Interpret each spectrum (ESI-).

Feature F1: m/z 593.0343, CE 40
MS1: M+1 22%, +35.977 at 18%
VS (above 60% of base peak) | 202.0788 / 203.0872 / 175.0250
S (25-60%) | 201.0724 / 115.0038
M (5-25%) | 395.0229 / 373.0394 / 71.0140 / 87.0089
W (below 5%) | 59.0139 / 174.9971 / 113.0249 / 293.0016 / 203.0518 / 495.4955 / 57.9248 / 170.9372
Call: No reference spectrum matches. Formula: undetermined. Retention 4.3 min.

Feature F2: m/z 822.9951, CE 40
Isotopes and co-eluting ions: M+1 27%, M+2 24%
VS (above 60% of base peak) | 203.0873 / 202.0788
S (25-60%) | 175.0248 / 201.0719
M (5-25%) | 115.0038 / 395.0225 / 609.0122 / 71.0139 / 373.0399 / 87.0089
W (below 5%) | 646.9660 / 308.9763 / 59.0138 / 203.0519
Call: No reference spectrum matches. Formula: undetermined. Retention 4.3 min.

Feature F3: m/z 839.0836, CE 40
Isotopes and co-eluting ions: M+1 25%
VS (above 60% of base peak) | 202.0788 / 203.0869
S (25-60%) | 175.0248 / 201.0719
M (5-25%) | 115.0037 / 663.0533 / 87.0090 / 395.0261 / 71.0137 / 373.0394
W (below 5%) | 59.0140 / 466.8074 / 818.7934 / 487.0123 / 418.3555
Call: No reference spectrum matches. Formula: undetermined. Retention 4.3 min.

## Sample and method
MS platform: Thermo Orbitrap Exploris 120
Run details: run type: pooled QC; material: Colon; chromatography: HILIC; Premier ZHILIC column (2.1 × 100 mm, 1.7 μm)
Dataset: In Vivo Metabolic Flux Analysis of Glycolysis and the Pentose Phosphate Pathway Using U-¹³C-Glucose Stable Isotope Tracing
